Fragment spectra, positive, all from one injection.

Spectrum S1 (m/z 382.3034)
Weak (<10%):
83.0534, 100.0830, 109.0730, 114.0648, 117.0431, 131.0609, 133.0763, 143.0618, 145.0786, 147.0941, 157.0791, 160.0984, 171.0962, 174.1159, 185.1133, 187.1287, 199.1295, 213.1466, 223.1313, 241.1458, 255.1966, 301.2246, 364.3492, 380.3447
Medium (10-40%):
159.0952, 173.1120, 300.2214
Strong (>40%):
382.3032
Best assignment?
By mass alone: 133.0763 C8H9N2+, 131.0609 C8H7N2+. No formula scored well. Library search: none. Observed at 4.7 min.

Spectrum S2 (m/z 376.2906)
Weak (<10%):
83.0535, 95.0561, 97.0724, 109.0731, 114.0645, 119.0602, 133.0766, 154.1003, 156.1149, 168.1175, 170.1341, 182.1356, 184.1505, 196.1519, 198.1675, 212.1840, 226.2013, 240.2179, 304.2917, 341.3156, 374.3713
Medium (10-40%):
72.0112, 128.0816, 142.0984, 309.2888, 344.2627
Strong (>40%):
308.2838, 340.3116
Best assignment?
Neutral losses: CH4O to 344.2627. By mass alone: 128.0816 C5H10N3O+. No formula scored well. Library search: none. Observed at 4.9 min.

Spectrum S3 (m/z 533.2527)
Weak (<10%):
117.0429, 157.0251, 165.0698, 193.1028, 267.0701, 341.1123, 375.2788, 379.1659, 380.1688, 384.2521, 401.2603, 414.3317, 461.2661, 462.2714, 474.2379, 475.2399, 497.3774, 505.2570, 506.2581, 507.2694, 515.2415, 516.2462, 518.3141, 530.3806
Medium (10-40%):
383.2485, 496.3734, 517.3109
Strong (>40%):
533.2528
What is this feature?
Neutral losses: H2O to 515.2415, CO to 505.2570. No formula scored well. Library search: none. Observed at 5.0 min.

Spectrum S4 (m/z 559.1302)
Weak (<10%):
105.0411, 117.0424 [C5H6N2Na+], 121.0378 [C4H6N2NaO+], 153.1032 [C8H13N2O+], 162.0719, 170.1329, 223.0486, 224.0470, 225.0445, 226.0273, 227.0242, 284.9996, 286.9969, 299.0511, 300.0506, 301.0504, 302.0494, 355.0626, 356.0627 [C18H15ClN3OS+], 358.0606 [C20H14ClNNaO2+], 373.0916 [C15H17ClN5NaO3+•], 497.4077, 542.2466, 543.2447, 557.3419, 557.4659
Medium (10-40%):
357.0606
Strong (>40%):
559.1293 [C26H25ClN6NaO3S+ precursor]
What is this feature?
Ion formula probably C26H25ClN6NaO3S+. A better scan would help confirm this. Observed at 5.1 min.
Possible structures for C26H25ClN6O3S [M+Na]+ (probability): N#CCCN(C1CCCC1)S(=O)(=O)c1ccc(Nc2ncc3c(n2)-c2ccc(Cl)cc2NC(=O)C3)cc1, p=0.08; [C-]#[N+]CCN(C1CCCC1)S(=O)(=O)c1ccc(Nc2ncc3c(n2)-c2ccc(Cl)cc2NC(=O)C3)cc1, p=0.03; other, p=0.89

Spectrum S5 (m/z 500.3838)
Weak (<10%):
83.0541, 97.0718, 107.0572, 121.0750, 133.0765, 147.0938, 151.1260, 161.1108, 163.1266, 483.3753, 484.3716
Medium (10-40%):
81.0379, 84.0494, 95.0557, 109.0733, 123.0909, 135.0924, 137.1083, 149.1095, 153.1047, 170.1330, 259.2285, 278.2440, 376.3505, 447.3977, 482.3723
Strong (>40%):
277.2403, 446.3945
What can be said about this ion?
Neutral losses: H2O to 482.3723. By mass alone: 133.0765 C8H9N2+. No formula scored well. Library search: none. Observed at 5.3 min.

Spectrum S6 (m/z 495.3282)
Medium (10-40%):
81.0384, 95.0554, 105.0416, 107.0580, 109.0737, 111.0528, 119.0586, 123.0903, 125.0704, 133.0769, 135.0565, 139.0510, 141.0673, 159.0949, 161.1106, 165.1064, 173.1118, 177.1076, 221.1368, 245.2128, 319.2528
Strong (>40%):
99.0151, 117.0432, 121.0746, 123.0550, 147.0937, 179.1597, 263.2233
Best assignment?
By mass alone: 123.0550 C6H7N2O+. No formula scored well. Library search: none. Observed at 4.9 min.

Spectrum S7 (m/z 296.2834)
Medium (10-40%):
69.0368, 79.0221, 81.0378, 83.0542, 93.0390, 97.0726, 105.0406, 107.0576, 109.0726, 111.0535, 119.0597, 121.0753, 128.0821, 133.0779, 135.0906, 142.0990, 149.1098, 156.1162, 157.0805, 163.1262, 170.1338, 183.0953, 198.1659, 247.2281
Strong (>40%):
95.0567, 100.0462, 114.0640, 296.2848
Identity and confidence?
No formula scored well. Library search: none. Observed at 4.8 min.

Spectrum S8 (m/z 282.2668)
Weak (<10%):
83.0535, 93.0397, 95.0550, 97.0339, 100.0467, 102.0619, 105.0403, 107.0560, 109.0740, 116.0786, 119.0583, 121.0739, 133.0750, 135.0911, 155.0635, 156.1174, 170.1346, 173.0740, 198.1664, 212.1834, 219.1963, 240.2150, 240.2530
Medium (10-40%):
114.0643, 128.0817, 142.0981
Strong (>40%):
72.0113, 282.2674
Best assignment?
No formula scored well. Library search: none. Observed at 4.7 min.

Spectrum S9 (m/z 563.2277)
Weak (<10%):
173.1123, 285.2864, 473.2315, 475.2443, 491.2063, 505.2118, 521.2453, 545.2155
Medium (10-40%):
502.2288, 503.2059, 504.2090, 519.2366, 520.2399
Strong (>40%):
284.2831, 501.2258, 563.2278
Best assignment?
Neutral losses: CO2 to 519.2366, C2H4O2 to 503.2059. No formula scored well. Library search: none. Observed at 5.3 min.

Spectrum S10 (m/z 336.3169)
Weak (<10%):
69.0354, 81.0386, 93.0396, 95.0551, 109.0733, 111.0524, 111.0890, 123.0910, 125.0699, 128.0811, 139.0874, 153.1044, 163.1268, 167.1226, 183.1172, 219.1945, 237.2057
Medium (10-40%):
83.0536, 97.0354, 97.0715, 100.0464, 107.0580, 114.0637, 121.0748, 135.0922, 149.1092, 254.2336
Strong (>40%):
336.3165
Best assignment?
By mass alone: 135.0922 C8H11N2+. No formula scored well. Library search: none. Observed at 5.2 min.

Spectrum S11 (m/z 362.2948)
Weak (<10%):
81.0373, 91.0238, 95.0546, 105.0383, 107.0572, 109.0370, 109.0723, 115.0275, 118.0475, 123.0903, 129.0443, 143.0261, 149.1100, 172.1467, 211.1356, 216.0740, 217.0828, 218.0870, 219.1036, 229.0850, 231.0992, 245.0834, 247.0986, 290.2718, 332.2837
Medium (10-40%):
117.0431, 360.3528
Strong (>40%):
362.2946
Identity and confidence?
Neutral losses: CH2O to 332.2837. By mass alone: 129.0443 C8H5N2+. No formula scored well. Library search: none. Observed at 4.7 min.

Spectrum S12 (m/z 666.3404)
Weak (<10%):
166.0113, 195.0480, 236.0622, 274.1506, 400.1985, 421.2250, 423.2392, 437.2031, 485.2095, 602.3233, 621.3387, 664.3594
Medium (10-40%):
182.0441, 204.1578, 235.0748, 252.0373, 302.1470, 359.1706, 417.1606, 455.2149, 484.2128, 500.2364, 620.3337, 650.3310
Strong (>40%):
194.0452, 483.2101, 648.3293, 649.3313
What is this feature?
Neutral losses: H2O to 648.3293, CH2O2 to 620.3337. No formula scored well. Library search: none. Observed at 4.4 min.

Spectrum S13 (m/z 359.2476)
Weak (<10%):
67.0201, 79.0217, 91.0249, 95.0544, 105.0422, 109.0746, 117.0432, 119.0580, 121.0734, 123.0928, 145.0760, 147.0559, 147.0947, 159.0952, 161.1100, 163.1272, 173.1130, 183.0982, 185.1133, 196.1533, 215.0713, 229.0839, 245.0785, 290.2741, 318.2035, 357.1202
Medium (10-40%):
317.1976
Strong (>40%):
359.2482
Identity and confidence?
By mass alone: 145.0760 C9H9N2+. No formula scored well. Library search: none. Observed at 4.8 min.

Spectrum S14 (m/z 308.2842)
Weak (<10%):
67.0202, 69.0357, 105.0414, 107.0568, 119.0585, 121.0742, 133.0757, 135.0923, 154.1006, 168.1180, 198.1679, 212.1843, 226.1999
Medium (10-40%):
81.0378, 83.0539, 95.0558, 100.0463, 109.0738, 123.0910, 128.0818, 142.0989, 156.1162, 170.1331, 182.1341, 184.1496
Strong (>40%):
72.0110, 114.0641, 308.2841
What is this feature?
No formula scored well. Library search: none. Observed at 4.6 min.

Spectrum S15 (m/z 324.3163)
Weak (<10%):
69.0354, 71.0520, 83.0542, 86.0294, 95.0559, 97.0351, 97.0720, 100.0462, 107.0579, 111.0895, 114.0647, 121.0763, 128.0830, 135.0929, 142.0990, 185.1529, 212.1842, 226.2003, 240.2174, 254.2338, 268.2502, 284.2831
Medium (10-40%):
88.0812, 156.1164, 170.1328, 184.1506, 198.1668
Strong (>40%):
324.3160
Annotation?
By mass alone: 121.0763 C7H9N2+. No formula scored well. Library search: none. Observed at 5.2 min.

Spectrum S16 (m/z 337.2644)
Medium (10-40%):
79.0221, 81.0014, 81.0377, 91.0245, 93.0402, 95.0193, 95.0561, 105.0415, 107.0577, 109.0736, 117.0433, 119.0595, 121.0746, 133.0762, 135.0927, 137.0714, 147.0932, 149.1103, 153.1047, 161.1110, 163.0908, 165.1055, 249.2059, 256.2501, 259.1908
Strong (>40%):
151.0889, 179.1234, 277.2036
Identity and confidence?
By mass alone: 137.0714 C7H9N2O+, 133.0762 C8H9N2+. No formula scored well. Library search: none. Observed at 4.8 min.

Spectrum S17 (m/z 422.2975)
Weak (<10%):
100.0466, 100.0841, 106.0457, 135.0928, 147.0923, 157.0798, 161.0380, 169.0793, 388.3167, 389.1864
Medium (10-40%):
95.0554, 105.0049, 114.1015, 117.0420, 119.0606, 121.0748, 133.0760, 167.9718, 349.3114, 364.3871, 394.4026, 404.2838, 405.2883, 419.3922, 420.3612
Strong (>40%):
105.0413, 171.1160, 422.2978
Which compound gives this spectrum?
By mass alone: 147.0923 C9H11N2+, 133.0760 C8H9N2+, 119.0606 C7H7N2+. No formula scored well. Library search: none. Observed at 4.7 min.

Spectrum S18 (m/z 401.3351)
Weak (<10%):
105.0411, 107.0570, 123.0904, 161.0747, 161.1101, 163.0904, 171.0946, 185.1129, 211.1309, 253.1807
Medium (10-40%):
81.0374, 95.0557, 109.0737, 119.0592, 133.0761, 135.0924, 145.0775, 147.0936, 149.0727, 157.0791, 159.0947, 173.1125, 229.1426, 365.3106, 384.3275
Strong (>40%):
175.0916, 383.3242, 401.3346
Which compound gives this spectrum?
Neutral losses: H2O to 383.3242. By mass alone: 133.0761 C8H9N2+. No formula scored well. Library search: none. Observed at 5.6 min.

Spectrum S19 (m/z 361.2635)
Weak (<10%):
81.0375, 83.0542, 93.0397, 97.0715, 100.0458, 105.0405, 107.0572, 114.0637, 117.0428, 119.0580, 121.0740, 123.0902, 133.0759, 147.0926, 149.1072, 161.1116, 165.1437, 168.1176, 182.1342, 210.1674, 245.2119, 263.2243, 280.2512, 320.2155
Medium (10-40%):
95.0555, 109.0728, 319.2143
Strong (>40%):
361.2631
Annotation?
By mass alone: 149.1072 C9H13N2+, 133.0759 C8H9N2+. No formula scored well. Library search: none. Observed at 5.2 min.

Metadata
Source: Moorena bouillonii
MS platform: impact HD
Study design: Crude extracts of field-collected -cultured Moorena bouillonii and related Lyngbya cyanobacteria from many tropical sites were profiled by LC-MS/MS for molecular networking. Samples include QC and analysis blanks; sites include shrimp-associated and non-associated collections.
Sample metadata: latitude and longitude as deposited: 13.44 N, 144.64 E; extract: dichloromethane-methanol (2:1); shrimp association: nonshrimp; setting: Guam; material: cyanobacterial biomass
Study: Moorena bouillonii extracts
Keywords: Cyanobacterium, Moorena bouillonii
MassIVE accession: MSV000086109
